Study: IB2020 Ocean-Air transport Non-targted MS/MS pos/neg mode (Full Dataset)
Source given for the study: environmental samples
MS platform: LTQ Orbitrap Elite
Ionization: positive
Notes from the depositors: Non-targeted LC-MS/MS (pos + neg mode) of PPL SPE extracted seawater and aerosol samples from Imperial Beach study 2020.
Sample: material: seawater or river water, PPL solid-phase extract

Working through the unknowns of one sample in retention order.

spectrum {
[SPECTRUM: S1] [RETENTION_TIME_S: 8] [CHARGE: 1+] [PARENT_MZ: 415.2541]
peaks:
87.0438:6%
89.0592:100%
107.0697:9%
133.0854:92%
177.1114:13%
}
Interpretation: [M+H]+ of C18H38O10; best candidate, uncertain: Nonaethylene glycol, OCCOCCOCCOCCOCCOCCOCCOCCOCCO. Class: Organooxygen compounds. Confidence 0.58.
Peak assignments: m/z 177.1114 C8H17O4+; m/z 133.0854 C6H13O3+; m/z 107.0697 C4H11O3+; m/z 89.0592 C4H9O2+; m/z 87.0438 C4H7O2+
Chance of each structure for C18H38O10 [M+H]+: Nonaethylene glycol, OCCOCCOCCOCCOCCOCCOCCOCCOCCO (0.58); none of these (0.42)

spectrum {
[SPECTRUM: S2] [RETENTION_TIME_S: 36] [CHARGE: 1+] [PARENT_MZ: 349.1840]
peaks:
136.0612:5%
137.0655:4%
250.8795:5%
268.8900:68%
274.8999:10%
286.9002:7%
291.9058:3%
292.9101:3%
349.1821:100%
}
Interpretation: Ion formula C14H30NaO8+; adduct and structure open. This ion alone may not settle the call.

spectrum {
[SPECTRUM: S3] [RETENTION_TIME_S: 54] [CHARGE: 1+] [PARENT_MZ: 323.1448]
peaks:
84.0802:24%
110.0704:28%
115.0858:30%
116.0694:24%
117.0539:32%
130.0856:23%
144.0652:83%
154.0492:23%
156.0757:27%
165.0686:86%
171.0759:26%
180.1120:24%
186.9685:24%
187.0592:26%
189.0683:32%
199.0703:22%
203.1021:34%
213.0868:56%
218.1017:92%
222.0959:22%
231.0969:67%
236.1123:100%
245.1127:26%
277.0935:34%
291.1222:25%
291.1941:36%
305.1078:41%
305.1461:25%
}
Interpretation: Low-mass fragments fit 171.0759 C7H11N2O3+, 156.0757 C6H10N3O2+, 144.0652 C6H10NO3+, 130.0856 C6H12NO2+, 117.0539 C5H9O3+, 116.0694 C5H10NO2+, 115.0858 C5H11N2O+, 110.0704 C5H8N3+, 84.0802 C5H10N+.
